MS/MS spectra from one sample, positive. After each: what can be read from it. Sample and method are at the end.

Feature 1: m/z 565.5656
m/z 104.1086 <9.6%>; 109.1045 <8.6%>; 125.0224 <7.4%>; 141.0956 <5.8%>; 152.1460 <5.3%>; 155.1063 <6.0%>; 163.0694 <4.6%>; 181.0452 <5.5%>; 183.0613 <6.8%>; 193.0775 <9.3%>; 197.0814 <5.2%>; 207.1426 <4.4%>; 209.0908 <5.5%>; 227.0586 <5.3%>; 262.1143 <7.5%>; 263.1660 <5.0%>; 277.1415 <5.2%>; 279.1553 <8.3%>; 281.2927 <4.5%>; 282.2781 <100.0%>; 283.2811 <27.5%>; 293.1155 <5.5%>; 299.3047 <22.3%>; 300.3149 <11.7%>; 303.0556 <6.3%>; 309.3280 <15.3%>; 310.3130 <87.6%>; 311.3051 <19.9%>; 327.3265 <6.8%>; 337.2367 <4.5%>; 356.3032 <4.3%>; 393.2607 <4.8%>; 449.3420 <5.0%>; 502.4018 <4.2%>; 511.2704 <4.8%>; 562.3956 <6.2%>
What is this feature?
Ion C36H73N2O2+, likely [M+H]+ of C36H72N2O2; structure open. Confidence 0.76. It comes off at 634 s.
Peaks:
- 327.3265 C21H43O2+
- 311.3051 C19H39N2O+
- 299.3047 C18H39N2O+
- 282.2781 C18H36NO+
- 155.1063 C9H15O2+
Chance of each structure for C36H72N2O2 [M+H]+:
- 22% N-[2-(hexadecanoylamino)ethyl]octadecanamide, CCCCCCCCCCCCCCCCCC(=O)NCCNC(=O)CCCCCCCCCCCCCCC
- 4% N-[4-(hexadecanoylamino)butyl]hexadecanamide, CCCCCCCCCCCCCCCC(=O)NCCCCNC(=O)CCCCCCCCCCCCCCC
- 74% other

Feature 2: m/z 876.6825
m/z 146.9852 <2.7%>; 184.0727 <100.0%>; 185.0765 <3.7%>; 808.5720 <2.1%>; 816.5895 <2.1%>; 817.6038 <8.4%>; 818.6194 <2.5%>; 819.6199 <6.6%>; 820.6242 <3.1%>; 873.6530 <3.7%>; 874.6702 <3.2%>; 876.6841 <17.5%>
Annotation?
Lipid PC O-44:6 (C52H94NO7P, [M+H]+); chains and positions are not fixed. This scan alone may not settle the call. Confidence 0.93. It comes off at 643 s.

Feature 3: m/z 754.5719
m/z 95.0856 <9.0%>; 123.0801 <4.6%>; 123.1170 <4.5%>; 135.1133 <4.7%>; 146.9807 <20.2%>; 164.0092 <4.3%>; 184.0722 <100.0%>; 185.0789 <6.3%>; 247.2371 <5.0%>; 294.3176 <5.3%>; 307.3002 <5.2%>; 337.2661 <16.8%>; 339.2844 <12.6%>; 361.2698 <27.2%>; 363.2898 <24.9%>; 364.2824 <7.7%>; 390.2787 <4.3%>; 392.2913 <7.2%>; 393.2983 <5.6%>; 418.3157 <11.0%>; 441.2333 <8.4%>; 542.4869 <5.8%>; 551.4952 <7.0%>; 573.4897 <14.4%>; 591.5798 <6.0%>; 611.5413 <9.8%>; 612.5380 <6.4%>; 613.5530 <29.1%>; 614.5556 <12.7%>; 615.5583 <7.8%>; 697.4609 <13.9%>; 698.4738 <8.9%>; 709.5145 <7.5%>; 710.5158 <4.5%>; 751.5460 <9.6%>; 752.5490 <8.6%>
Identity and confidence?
Best ion formula, uncertain: C43H81NO7P+. Likely class: Glycerophospholipids. Confidence 0.72. It comes off at 644 s.
Peaks:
- 709.5145 C41H74O7P+
- 613.5530 C41H73O3+
- 611.5413 C41H71O3+
- 573.4897 C40H63NO+•
- 393.2983 C24H41O4+
- 392.2913 C20H43NO4P+
- 390.2787 C27H36NO+
- 364.2824 C22H38NO3+
- 363.2898 C23H39O3+
- 307.3002 C21H39O+
- 123.1170 C9H15+
- 123.0801 C8H11O+
- 95.0856 C7H11+

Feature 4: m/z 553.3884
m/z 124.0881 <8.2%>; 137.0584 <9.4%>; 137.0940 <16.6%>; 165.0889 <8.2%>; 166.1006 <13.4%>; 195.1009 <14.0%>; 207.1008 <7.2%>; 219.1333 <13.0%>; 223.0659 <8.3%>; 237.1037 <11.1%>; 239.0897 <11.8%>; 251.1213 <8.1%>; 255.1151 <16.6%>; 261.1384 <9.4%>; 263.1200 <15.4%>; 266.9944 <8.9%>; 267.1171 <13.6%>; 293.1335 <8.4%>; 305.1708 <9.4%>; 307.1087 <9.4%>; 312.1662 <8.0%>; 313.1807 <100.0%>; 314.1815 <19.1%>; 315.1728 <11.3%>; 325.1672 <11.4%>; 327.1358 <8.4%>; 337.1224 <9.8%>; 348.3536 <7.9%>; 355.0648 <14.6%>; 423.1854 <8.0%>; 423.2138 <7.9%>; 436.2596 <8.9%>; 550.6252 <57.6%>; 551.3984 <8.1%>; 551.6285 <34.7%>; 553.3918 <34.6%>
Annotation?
Best ion formula, uncertain: C30H58NaO5S+. This scan alone may not settle the call. It comes off at 657 s.

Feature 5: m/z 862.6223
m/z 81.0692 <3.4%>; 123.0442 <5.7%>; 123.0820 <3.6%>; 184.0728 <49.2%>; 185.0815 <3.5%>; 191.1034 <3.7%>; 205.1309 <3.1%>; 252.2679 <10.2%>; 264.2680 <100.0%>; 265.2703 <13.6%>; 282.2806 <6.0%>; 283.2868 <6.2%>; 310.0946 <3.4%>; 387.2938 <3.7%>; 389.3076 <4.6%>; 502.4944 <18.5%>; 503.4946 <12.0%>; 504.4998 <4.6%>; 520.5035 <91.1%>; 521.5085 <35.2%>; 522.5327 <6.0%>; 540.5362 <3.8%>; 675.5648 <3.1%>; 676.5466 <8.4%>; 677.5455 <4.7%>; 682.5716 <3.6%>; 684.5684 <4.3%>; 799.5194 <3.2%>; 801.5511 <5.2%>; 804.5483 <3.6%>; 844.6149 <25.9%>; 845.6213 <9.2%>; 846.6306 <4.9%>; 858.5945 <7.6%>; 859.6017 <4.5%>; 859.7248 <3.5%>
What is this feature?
Losses from the precursor: H2O to 844.6149. By mass alone: 123.0442 C7H7O2+. No formula scored well. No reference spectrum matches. It comes off at 658 s.

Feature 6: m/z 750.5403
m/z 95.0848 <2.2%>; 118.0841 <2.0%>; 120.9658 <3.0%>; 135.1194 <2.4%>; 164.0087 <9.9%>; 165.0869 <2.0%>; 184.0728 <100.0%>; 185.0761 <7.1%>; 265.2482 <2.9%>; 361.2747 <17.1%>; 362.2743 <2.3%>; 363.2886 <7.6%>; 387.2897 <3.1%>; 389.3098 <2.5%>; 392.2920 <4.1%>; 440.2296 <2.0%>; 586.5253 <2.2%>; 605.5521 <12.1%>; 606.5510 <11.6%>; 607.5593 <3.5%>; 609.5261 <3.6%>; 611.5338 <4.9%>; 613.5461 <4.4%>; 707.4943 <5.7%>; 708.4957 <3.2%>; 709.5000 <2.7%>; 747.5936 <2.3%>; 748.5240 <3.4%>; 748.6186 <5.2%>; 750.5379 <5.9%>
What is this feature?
The ion is C43H77NO7P+. Likely class: Glycerophospholipids. This scan alone may not settle the call. Confidence 0.92. It comes off at 659 s.
Peaks:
- 750.5379 C43H77NO7P+ (precursor)
- 605.5521 C42H71NO+•
- 392.2920 C20H43NO4P+
- 363.2886 C23H39O3+

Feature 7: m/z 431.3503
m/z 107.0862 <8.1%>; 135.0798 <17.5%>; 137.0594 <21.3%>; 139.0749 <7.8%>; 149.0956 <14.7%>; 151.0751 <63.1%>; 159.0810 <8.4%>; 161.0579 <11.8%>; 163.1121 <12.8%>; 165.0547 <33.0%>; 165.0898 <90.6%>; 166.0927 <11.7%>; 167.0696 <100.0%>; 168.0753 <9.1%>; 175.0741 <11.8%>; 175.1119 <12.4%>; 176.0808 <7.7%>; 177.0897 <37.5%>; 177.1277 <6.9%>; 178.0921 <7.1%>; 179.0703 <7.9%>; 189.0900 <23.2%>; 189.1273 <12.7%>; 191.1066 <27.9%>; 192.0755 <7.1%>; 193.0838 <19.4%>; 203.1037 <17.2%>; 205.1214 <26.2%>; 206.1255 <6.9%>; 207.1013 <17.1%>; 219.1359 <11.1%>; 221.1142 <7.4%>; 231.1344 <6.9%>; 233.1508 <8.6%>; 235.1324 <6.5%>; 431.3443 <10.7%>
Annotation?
Best ion formula, uncertain: C28H47O3+. This scan alone may not settle the call. Confidence 0.79. It comes off at 661 s.
Peaks:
- 235.1324 C14H19O3+
- 207.1013 C12H15O3+
- 205.1214 C13H17O2+
- 191.1066 C12H15O2+
- 189.1273 C13H17O+
- 189.0900 C12H13O2+
- 179.0703 C10H11O3+
- 177.1277 C12H17O+
- 177.0897 C11H13O2+
- 175.1119 C12H15O+
- 175.0741 C11H11O2+
- 167.0696 C9H11O3+
- 165.0898 C10H13O2+
- 165.0547 C9H9O3+
- 163.1121 C11H15O+
- 159.0810 C11H11O+
- 151.0751 C9H11O2+
- 149.0956 C10H13O+
- 139.0749 C8H11O2+
- 137.0594 C8H9O2+
- 135.0798 C9H11O+
- 107.0862 C8H11+

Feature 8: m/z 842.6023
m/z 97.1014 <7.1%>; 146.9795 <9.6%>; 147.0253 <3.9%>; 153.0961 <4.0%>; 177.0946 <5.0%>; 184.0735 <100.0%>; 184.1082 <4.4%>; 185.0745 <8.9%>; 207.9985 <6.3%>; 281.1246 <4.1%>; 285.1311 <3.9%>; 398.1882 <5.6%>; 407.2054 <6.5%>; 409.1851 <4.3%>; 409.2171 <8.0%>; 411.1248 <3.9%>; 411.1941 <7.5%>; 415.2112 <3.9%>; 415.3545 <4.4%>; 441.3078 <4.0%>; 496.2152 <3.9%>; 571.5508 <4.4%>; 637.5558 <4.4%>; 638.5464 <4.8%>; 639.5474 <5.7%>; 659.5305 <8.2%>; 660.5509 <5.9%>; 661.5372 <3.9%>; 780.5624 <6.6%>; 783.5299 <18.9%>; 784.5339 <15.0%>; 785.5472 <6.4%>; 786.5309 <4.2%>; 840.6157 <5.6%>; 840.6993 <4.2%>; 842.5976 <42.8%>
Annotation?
Best ion formula, uncertain: C48H86NNaO7P+. Likely class: Glycerophospholipids. Another ion of the same compound would help confirm this. Confidence 0.90. It comes off at 663 s.
Peaks:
- 842.5976 C48H86NNaO7P+ (precursor)
- 784.5339 C45H78NaO7P+•
- 783.5299 C45H77NaO7P+
- 780.5624 C46H80NNaO5P+
- 637.5558 C43H73O3+
- 207.9985 C3H8NNaO6P+
- 97.1014 C7H13+

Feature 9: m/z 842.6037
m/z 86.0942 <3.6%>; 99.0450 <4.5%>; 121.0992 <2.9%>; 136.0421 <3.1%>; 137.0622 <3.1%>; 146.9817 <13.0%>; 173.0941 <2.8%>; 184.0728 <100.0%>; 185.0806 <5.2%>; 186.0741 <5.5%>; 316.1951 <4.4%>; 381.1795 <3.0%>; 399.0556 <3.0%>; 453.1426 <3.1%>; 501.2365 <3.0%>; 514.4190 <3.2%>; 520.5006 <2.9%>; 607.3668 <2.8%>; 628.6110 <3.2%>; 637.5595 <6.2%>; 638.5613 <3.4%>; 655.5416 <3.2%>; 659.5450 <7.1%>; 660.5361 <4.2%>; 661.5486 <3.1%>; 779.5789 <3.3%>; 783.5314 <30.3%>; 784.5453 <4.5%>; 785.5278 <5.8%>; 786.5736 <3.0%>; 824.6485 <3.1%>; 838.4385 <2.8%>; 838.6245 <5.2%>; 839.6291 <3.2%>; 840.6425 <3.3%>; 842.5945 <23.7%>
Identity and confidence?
Best ion formula, uncertain: C48H86NNaO7P+. Another ion of the same compound would help confirm this. Confidence 0.73. It comes off at 667 s.
Peaks:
- 842.5945 C48H86NNaO7P+ (precursor)
- 783.5314 C45H77NaO7P+
- 186.0741 C6H13NNaO4+
- 185.0806 C9H13O4+
- 146.9817 C2H5NaO4P+

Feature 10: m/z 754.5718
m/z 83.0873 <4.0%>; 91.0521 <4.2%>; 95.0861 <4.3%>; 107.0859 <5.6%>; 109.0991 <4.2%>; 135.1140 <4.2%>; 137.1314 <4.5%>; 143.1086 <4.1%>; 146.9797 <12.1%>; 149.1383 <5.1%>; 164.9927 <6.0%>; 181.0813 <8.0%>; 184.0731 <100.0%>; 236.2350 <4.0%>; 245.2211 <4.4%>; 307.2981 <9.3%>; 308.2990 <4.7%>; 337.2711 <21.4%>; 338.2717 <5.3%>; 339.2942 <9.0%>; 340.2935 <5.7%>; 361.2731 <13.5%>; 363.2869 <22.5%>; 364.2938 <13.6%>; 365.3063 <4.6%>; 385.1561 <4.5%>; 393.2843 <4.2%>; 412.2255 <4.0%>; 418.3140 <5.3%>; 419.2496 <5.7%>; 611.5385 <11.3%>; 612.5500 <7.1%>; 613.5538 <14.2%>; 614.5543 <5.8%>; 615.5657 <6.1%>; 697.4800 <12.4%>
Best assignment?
Best ion formula, uncertain: C43H81NO7P+. Likely class: Glycerophospholipids. Confidence 0.72. It comes off at 675 s.
Peaks:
- 613.5538 C41H73O3+
- 611.5385 C41H71O3+
- 361.2731 C23H37O3+
- 307.2981 C21H39O+
- 137.1314 C10H17+
- 107.0859 C8H11+
- 95.0861 C7H11+

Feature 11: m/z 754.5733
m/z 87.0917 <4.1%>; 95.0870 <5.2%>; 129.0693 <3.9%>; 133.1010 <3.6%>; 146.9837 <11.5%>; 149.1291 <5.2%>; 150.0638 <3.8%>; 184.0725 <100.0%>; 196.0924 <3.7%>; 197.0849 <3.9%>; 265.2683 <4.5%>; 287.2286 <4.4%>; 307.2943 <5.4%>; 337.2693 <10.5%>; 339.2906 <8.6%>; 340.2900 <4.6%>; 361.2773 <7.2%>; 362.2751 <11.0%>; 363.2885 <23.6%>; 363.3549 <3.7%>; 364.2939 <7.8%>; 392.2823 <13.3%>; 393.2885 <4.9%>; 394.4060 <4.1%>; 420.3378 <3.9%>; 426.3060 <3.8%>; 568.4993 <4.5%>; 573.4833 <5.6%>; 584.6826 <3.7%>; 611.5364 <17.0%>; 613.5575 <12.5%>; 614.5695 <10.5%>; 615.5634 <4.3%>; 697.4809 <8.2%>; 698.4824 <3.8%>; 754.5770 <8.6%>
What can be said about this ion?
Best ion formula, uncertain: C43H81NO7P+. Confidence 0.74. It comes off at 677 s.
Peaks:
- 754.5770 C43H81NO7P+ (precursor)
- 611.5364 C41H71O3+
- 363.2885 C23H39O3+
- 146.9837 C4H4O4P+

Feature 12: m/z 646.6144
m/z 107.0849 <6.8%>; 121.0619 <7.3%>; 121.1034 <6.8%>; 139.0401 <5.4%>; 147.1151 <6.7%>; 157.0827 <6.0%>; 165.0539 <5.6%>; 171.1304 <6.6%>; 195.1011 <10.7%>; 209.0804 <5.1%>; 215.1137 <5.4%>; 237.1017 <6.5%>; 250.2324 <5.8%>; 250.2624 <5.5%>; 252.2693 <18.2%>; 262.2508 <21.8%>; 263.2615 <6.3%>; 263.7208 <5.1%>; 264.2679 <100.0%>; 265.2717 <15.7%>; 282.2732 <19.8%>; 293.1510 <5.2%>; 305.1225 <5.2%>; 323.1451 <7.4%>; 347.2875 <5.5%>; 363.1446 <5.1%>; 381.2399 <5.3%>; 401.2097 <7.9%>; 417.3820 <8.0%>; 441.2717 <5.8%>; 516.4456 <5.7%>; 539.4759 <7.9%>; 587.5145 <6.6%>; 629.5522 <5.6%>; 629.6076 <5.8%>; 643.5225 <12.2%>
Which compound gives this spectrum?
Ion C42H80NO3+, likely [M+H]+ of C42H79NO3; structure open. Likely class: Sphingolipids. This scan alone may not settle the call. Confidence 0.90. It comes off at 685 s.
Peaks:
- 264.2679 C18H34N+
- 195.1011 C11H15O3+
- 165.0539 C9H9O3+
- 107.0849 C8H11+

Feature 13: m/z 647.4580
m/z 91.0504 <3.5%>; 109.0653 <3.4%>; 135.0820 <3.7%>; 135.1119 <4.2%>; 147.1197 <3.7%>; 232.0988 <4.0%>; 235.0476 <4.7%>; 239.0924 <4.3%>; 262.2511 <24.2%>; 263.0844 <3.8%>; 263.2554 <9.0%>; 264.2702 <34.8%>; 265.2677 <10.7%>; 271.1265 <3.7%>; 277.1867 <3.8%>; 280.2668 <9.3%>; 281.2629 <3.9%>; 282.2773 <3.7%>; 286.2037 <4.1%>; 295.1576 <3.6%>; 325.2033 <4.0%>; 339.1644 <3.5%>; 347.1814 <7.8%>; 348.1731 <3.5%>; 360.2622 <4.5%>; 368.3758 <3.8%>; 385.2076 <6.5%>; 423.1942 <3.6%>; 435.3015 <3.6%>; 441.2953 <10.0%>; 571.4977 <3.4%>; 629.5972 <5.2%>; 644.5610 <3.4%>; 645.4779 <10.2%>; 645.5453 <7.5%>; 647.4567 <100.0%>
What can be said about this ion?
The ion is C42H64O3P+. This scan alone may not settle the call. It comes off at 699 s.

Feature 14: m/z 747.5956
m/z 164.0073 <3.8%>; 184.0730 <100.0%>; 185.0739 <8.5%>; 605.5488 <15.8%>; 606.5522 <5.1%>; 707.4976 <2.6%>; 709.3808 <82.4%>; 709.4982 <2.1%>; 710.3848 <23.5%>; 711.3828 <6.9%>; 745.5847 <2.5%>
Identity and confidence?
Best ion formula, uncertain: C41H84N2O7P+. It comes off at 700 s.
Peaks:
- 605.5488 C39H73O4+

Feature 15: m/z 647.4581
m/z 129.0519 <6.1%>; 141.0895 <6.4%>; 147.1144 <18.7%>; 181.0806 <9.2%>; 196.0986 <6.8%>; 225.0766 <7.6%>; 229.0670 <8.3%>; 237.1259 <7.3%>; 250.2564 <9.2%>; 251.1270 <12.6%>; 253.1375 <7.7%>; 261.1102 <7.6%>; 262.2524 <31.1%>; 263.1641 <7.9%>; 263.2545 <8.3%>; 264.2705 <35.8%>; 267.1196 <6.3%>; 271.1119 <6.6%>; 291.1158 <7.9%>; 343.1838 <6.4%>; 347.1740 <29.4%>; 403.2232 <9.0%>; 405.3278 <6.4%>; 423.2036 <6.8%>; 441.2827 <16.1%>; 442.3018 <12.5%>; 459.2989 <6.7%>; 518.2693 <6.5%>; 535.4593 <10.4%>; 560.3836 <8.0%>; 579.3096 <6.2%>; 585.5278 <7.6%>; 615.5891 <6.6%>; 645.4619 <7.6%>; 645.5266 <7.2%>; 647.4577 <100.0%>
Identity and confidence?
The ion is C42H64O3P+. This scan alone may not settle the call. It comes off at 701 s.

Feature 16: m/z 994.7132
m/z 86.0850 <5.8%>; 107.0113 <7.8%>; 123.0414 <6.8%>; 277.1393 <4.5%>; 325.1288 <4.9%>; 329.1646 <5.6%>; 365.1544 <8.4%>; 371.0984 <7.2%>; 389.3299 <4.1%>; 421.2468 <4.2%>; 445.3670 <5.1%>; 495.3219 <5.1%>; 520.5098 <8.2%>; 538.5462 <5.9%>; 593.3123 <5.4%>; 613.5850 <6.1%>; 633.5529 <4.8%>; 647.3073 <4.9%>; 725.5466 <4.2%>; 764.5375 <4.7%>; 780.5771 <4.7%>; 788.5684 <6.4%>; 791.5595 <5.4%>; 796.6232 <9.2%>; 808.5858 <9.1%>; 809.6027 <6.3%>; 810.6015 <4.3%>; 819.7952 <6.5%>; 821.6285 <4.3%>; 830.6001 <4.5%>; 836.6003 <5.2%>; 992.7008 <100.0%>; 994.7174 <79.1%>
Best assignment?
The ion is C54H101NNaO13+. Another ion of the same compound would help confirm this. It comes off at 701 s.

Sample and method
Organism or sample type: Homo sapiens
Mass spectrometer: maXis
Preparation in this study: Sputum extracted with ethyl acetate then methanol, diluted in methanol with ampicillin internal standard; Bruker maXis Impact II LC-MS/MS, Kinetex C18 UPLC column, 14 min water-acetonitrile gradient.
Material: sputum
Extract: ethyl acetate and methanol
Method: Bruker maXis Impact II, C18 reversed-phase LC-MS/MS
Clinical group: cystic fibrosis
Study: Longitudinal CF Sputum Samples
